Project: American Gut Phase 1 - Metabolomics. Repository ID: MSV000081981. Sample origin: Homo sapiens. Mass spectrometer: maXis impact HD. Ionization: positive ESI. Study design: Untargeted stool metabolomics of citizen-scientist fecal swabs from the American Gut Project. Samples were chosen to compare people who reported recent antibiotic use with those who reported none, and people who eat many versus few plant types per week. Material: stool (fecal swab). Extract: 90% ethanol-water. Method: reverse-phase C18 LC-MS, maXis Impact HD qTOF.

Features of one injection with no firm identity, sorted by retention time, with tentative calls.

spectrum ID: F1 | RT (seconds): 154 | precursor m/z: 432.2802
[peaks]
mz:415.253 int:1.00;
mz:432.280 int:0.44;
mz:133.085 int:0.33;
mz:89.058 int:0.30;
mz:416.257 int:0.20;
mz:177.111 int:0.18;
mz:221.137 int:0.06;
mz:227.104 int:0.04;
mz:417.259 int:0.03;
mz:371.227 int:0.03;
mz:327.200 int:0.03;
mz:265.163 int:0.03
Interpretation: [M+NH4]+ of C18H38O10, probably Nonaethylene glycol, OCCOCCOCCOCCOCCOCCOCCOCCOCCO. Likely class: Organooxygen compounds. Confidence 0.87.
Possible structures for C18H38O10 [M+NH4]+ (probability): Nonaethylene glycol, OCCOCCOCCOCCOCCOCCOCCOCCOCCO (0.87); not listed (0.13)
Assigned peaks: 89.058 C4H9O2+ (piece *CCOCCO); 133.085 C6H13O3+ (piece *CCOCCOCCO); 177.111 C8H17O4+ (piece *CCOCCOCCOCCO); 221.137 C10H21O5+ (piece *CCOCCOCCOCCOCCO); 415.253 C18H39O10+ loss of NH3; 432.280 precursor

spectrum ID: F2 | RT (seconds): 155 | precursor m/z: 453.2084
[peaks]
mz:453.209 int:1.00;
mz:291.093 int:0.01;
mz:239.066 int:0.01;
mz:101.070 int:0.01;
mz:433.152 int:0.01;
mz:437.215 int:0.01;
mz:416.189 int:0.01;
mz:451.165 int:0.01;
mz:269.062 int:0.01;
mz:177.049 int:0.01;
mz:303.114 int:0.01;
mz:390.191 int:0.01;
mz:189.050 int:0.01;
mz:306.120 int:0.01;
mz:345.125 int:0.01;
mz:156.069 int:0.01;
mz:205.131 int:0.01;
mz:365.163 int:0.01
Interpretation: The ion is C18H38KO10+. Another ion of the same compound would help confirm this.

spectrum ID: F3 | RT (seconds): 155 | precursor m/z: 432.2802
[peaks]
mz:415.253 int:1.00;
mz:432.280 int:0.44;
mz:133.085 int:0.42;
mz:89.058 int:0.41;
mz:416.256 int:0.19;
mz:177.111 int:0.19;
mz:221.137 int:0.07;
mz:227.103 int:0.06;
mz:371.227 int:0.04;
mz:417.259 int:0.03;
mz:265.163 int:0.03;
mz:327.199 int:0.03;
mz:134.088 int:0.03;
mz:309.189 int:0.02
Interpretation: [M+NH4]+ of C18H38O10, probably Nonaethylene glycol, OCCOCCOCCOCCOCCOCCOCCOCCOCCO. Likely class: Organooxygen compounds. Confidence 0.87.
Possible structures for C18H38O10 [M+NH4]+ (probability): Nonaethylene glycol, OCCOCCOCCOCCOCCOCCOCCOCCOCCO (0.87); not listed (0.13)
Assigned peaks: 89.058 C4H9O2+ (piece *CCOCCO); 133.085 C6H13O3+ (piece *CCOCCOCCO); 177.111 C8H17O4+ (piece *CCOCCOCCOCCO); 221.137 C10H21O5+ (piece *CCOCCOCCOCCOCCO); 227.103 C15H15O2+; 415.253 C18H39O10+ loss of NH3; 432.280 precursor

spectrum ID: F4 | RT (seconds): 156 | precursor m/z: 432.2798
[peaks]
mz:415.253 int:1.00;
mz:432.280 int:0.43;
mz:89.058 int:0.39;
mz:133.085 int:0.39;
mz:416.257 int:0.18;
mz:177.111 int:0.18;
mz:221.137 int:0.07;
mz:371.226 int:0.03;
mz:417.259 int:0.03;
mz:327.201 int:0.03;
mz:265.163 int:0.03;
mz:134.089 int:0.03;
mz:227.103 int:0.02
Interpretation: [M+NH4]+ of C18H38O10, probably Nonaethylene glycol, OCCOCCOCCOCCOCCOCCOCCOCCOCCO. Likely class: Organooxygen compounds. Confidence 0.87.
Possible structures for C18H38O10 [M+NH4]+ (probability): Nonaethylene glycol, OCCOCCOCCOCCOCCOCCOCCOCCOCCO (0.87); not listed (0.13)
Assigned peaks: 89.058 C4H9O2+ (piece *CCOCCO); 133.085 C6H13O3+ (piece *CCOCCOCCO); 177.111 C8H17O4+ (piece *CCOCCOCCOCCO); 221.137 C10H21O5+ (piece *CCOCCOCCOCCOCCO); 415.253 C18H39O10+ loss of NH3; 432.280 precursor

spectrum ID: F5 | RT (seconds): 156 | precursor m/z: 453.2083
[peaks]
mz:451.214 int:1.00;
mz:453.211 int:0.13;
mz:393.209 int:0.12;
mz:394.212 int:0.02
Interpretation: The ion is C18H38KO10+. Another ion of the same compound would help confirm this. Some main peaks are unassigned, so the spectrum may be mixed.

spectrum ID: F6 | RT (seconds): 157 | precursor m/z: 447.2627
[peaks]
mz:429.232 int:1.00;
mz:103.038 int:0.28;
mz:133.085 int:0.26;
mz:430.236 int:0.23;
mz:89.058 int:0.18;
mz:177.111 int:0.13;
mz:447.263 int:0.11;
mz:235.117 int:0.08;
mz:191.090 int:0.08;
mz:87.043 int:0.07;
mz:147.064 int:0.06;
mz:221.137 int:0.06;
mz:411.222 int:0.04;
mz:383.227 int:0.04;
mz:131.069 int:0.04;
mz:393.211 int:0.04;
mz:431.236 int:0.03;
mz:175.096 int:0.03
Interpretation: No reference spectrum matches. No formula scored well. By mass alone: 103.038 C4H7O3+, 89.058 C4H9O2+, 87.043 C4H7O2+. Commonly read as 89.058 (polyethylene glycol unit), though other structures fit.

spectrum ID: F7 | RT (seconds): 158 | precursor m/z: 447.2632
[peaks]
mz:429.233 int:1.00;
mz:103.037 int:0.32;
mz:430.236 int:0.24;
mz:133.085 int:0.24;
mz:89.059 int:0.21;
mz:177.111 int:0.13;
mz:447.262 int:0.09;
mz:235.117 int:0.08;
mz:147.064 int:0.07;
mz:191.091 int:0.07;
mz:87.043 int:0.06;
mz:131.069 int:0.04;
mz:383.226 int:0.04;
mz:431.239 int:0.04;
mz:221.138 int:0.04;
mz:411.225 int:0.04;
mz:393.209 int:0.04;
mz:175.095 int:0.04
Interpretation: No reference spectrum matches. No formula scored well. By mass alone: 103.037 C4H7O3+, 89.059 C4H9O2+, 87.043 C4H7O2+. Commonly read as 89.059 (polyethylene glycol unit), though other structures fit.

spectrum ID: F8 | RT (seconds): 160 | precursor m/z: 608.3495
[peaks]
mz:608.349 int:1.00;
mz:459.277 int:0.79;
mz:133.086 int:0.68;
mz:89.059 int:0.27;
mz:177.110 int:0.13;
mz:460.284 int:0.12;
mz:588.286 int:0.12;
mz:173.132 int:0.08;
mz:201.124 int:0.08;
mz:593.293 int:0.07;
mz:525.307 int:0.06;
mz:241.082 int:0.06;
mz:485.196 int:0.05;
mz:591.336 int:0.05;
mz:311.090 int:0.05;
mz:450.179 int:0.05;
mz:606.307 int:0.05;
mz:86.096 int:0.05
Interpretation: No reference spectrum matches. No formula scored well. By mass alone: 173.132 C13H17+, 133.086 C6H13O3+, 89.059 C4H9O2+, 86.096 C5H12N+. Commonly read as 133.086 (polyethylene glycol unit), 89.059 (polyethylene glycol unit), though other structures fit.

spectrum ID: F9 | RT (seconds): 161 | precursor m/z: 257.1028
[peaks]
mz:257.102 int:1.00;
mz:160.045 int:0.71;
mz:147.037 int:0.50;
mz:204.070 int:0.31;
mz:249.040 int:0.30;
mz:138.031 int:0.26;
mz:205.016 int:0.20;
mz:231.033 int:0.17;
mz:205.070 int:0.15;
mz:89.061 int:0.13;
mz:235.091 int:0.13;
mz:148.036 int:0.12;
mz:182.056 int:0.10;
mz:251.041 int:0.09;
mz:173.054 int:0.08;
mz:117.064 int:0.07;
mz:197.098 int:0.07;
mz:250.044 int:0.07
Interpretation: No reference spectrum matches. No formula scored well. By mass alone: 117.064 C4H9N2O2+.

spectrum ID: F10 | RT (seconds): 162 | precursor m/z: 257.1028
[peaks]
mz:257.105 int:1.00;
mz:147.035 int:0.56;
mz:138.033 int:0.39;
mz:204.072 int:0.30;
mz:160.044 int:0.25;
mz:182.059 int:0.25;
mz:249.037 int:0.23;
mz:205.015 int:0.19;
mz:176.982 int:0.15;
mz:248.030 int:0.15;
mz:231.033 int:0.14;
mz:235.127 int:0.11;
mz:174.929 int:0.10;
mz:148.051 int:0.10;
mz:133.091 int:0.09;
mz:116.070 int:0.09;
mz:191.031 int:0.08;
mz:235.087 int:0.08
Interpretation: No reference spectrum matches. No formula scored well. By mass alone: 116.070 C5H10NO2+.

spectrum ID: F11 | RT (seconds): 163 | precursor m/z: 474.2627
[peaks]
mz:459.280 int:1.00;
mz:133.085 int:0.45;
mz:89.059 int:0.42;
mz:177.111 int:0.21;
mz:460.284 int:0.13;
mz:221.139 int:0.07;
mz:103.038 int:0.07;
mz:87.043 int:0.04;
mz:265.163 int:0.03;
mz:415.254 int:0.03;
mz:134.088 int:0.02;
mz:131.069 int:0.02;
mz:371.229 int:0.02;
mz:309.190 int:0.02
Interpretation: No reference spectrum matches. No formula scored well. By mass alone: 103.038 C4H7O3+, 89.059 C4H9O2+. Commonly read as 89.059 (polyethylene glycol unit), though other structures fit.

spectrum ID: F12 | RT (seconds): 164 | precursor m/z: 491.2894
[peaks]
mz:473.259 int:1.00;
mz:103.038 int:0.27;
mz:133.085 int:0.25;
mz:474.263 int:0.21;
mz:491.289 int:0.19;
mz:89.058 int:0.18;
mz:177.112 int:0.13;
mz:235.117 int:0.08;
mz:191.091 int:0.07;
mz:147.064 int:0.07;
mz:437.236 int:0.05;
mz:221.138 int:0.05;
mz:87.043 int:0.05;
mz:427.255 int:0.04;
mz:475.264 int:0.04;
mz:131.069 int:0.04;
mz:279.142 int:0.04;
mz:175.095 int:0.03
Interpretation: Tentative composition C28H44O5P+. The call may need more than this one scan.

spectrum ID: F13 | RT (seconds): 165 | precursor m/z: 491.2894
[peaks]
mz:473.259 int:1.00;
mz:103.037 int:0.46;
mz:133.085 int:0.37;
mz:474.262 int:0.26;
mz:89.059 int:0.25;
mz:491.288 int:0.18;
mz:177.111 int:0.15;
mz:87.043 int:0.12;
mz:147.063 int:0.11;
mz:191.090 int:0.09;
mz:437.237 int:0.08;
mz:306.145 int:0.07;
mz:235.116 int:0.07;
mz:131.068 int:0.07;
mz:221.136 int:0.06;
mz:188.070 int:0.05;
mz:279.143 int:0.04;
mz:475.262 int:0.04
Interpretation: Tentative composition C28H44O5P+. The call may need more than this one scan.

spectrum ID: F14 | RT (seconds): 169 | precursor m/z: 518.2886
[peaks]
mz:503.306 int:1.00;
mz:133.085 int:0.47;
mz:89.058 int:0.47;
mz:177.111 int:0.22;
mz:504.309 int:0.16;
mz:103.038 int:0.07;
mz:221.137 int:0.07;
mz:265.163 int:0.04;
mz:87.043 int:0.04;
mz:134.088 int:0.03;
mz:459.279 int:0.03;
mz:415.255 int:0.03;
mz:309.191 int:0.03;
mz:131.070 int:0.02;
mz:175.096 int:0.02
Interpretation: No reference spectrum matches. No formula scored well. By mass alone: 103.038 C4H7O3+, 89.058 C4H9O2+. Commonly read as 89.058 (polyethylene glycol unit), though other structures fit.

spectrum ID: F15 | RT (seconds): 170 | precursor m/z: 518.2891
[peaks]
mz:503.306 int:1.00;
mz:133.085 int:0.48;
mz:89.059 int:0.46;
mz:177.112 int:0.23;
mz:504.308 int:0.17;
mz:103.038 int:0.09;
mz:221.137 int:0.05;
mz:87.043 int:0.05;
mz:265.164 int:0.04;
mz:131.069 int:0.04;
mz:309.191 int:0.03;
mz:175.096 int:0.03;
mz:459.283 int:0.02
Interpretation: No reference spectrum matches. No formula scored well. By mass alone: 103.038 C4H7O3+, 89.059 C4H9O2+. Commonly read as 89.059 (polyethylene glycol unit), though other structures fit.

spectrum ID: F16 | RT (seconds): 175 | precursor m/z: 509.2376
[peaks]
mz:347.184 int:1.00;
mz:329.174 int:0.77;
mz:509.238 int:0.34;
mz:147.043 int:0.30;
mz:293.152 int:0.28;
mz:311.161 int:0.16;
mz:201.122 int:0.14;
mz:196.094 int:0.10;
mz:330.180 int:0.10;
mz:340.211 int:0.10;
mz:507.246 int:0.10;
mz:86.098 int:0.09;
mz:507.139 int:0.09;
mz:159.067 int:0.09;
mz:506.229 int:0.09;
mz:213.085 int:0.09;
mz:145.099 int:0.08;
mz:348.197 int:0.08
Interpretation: Tentative composition C26H37O10+. Confidence 0.61.
Assigned peaks: 145.099 C11H13+; 147.043 C9H7O2+; 311.161 C20H23O3+; 329.174 C20H25O4+; 347.184 C20H27O5+; 509.238 precursor

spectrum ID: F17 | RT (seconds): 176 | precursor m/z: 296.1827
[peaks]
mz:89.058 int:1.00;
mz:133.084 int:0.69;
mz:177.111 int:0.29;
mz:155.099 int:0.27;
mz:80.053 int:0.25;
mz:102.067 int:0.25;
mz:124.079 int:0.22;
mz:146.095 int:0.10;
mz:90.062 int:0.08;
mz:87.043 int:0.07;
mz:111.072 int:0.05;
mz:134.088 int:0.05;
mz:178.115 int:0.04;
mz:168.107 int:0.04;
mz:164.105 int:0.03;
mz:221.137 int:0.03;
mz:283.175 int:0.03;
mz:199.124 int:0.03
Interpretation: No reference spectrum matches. No formula scored well. By mass alone: 89.058 C4H9O2+, 87.043 C4H7O2+. Commonly read as 89.058 (polyethylene glycol unit), though other structures fit.

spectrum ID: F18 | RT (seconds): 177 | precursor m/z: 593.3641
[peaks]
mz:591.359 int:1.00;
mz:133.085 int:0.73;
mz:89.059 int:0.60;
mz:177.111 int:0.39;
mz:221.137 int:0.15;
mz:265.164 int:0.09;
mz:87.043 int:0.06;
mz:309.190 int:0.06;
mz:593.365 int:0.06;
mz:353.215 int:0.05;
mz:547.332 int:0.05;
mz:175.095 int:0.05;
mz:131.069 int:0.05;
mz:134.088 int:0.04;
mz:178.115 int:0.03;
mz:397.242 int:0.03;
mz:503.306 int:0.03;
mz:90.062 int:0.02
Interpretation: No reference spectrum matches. No formula scored well. By mass alone: 89.059 C4H9O2+, 87.043 C4H7O2+. Commonly read as 89.059 (polyethylene glycol unit), though other structures fit.

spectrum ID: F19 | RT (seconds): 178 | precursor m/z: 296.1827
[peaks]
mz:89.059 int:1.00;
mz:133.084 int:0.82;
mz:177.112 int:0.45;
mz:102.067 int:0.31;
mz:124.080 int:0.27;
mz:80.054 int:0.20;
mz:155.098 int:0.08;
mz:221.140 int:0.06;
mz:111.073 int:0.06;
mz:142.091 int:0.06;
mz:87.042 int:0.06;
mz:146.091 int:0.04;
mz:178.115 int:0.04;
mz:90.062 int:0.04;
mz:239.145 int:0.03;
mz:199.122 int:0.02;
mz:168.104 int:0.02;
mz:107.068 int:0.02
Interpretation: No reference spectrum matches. No formula scored well. By mass alone: 89.059 C4H9O2+, 87.042 C4H7O2+. Commonly read as 89.059 (polyethylene glycol unit), though other structures fit.

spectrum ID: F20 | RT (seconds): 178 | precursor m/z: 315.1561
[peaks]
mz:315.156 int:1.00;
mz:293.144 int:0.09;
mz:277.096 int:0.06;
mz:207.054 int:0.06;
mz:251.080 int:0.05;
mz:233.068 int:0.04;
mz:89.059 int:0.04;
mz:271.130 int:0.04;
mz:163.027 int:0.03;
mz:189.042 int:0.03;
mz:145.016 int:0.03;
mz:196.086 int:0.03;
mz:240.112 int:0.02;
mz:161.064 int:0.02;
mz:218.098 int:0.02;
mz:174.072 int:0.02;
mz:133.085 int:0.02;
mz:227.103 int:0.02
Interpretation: Tentative composition C19H23O4+. A better scan would help confirm this.

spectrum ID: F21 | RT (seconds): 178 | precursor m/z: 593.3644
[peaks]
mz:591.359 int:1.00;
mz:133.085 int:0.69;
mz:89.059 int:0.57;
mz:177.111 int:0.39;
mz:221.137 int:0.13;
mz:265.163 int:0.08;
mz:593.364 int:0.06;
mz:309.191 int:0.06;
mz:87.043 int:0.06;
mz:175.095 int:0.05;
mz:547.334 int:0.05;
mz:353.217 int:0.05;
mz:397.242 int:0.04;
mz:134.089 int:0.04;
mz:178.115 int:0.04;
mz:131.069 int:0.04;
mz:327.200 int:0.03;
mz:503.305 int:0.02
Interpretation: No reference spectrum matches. No formula scored well. By mass alone: 89.059 C4H9O2+, 87.043 C4H7O2+. Commonly read as 89.059 (polyethylene glycol unit), though other structures fit.

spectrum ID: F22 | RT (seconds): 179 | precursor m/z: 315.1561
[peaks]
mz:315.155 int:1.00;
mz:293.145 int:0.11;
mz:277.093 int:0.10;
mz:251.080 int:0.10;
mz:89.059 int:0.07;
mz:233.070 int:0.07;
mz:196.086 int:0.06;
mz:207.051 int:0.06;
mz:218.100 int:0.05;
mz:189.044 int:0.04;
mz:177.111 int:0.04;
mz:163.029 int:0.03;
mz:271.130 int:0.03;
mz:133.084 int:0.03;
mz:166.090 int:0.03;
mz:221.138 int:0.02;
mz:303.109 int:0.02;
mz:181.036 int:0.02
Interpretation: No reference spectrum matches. No formula scored well. By mass alone: 89.059 C4H9O2+. Commonly read as 89.059 (polyethylene glycol unit), though other structures fit.

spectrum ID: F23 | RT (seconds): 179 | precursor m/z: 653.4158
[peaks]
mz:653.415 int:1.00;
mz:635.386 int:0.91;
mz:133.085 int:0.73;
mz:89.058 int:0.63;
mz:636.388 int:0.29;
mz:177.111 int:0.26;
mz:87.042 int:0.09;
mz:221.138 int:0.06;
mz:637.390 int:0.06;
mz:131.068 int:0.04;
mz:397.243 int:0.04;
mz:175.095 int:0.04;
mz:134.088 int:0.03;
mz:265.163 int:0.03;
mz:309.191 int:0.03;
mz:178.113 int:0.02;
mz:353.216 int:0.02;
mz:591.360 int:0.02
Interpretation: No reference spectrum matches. No formula scored well. By mass alone: 89.058 C4H9O2+, 87.042 C4H7O2+. Commonly read as 89.058 (polyethylene glycol unit), though other structures fit.

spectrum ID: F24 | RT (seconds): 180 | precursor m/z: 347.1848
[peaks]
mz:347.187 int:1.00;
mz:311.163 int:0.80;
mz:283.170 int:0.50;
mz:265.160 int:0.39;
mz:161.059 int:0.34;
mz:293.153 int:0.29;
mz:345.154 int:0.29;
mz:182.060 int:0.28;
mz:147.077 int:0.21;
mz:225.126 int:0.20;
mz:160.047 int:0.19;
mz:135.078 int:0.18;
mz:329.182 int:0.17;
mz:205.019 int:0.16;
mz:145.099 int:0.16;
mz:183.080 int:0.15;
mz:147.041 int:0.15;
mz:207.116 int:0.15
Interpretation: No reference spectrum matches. No formula scored well. Mass differences fit 2 H2O to 311.163, 3 H2O to 293.153.

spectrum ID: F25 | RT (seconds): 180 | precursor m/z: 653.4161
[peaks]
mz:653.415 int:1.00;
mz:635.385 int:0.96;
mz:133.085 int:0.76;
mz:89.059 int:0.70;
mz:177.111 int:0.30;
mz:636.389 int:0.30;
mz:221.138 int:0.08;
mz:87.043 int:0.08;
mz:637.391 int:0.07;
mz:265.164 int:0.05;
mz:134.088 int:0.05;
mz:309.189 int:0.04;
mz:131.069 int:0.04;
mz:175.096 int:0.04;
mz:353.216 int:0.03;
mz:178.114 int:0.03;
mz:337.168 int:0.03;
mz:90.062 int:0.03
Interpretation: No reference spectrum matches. Candidate ion formulas, none certain: C31H61N2O12+ (score 0.10, explains 86%). By mass alone: 89.059 C4H9O2+, 87.043 C4H7O2+. Commonly read as 89.059 (polyethylene glycol unit), though other structures fit.
